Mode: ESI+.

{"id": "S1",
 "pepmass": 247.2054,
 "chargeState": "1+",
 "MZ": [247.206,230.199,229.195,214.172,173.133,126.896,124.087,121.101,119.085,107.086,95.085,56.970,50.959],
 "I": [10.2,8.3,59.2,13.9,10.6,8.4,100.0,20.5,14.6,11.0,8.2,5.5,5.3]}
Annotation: Losses from the precursor: H2O to 229.195. By mass alone: 173.133 C13H17+, 121.101 C9H13+, 119.085 C9H11+, 107.086 C8H11+, 95.085 C7H11+. tR 428 s.

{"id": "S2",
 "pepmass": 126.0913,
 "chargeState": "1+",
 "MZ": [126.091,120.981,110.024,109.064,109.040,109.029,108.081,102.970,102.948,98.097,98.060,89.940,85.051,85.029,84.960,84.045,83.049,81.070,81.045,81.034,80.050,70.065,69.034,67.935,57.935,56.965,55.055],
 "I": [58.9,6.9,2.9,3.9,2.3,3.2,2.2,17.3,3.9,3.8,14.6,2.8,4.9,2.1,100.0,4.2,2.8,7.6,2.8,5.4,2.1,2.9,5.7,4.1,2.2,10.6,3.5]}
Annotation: Ion formula C7H12NO+; adduct and structure open. Some main peaks are unassigned, so the spectrum may be mixed. tR 34 s.

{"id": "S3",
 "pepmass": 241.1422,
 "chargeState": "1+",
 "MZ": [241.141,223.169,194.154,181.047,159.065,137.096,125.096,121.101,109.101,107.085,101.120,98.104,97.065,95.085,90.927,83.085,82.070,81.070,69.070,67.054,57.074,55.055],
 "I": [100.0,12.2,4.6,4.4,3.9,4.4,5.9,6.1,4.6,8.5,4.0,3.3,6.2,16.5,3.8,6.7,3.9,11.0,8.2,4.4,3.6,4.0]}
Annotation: Losses from the precursor: C6H10O4 to 95.085. By mass alone: 159.065 C7H11O4+, 137.096 C9H13O+, 125.096 C8H13O+, 121.101 C9H13+, 109.101 C8H13+, 107.085 C8H11+, 97.065 C6H9O+, 95.085 C7H11+, 83.085 C6H11+, 81.070 C6H9+, 69.070 C5H9+, 67.054 C5H7+, 55.055 C4H7+. tR 184 s.

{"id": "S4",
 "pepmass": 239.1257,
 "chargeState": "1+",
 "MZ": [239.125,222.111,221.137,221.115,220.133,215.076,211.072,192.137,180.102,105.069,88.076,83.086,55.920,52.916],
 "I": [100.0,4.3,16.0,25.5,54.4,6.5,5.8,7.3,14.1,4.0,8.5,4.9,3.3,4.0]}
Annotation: Losses from the precursor: H2O to 221.115. By mass alone: 88.076 C4H10NO+, 83.086 C6H11+. tR 158 s.

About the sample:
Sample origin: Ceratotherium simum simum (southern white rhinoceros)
MS platform: Q Exactive
Run details: material: feces; method: C18 reverse phase, positive ESI, Q Exactive; sex: female; health: healthy; extract: methanol-water (1:1); setting: zoo; latitude and longitude as deposited: 32.88 N, 117.23 W
Study: SD Zoo - Rhino fecal samples 2019
